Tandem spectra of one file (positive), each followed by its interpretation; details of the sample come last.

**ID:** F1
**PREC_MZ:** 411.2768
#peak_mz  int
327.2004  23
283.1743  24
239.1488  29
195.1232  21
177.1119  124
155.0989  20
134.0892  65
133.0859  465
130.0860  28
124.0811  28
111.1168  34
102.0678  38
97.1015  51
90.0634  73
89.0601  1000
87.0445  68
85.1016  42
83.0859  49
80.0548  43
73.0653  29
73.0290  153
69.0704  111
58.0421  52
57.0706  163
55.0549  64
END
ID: Best ion formula, uncertain: C20H43O6S+. Confidence 0.58. tR 2.7 min.
Candidates for C20H42O6S [M+H]+, with the chance of each: 2-(2-hexadecoxyethoxy)ethyl hydrogen sulfate, CCCCCCCCCCCCCCCCOCCOCCOS(=O)(=O)O, p=0.39; 1-(2-hydroxyethoxy)octadecan-2-yl hydrogen sulfate, CCCCCCCCCCCCCCCCC(COCCO)OS(=O)(=O)O, p=0.03; not listed, p=0.58
Annotated peaks: m/z 55.0549 C4H7+; m/z 57.0706 C4H9+; m/z 69.0704 C5H9+; m/z 73.0290 C3H5O2+; m/z 83.0859 C6H11+; m/z 85.1016 C6H13+; m/z 87.0445 C4H7O2+; m/z 89.0601 C4H9O2+; m/z 97.1015 C7H13+

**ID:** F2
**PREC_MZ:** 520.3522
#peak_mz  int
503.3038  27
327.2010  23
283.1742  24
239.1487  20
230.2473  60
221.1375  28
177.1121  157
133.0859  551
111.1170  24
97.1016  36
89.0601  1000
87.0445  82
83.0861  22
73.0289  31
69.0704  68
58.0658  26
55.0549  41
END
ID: Small ions: 89.0601 C4H9O2+, 87.0445 C4H7O2+, 69.0704 C5H9+. Commonly read as 89.0601 (polyethylene glycol unit), though other structures fit. tR 2.7 min.

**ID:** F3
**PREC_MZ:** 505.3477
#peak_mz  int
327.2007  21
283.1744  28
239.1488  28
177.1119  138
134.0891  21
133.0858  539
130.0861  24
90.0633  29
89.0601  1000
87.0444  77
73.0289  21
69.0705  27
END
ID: Small ions: 89.0601 C4H9O2+, 87.0444 C4H7O2+. Commonly read as 89.0601 (polyethylene glycol unit), though other structures fit. Ranked ion formulas (unconfirmed): C25H49N2O8+ 0.34. tR 2.7 min.

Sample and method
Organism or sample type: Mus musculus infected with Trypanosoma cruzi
Instrument: q-exactive plus
Health: chronic Chagas disease
Material: left ventricle, outer wall
Treatment: Trypanosoma cruzi infection
Data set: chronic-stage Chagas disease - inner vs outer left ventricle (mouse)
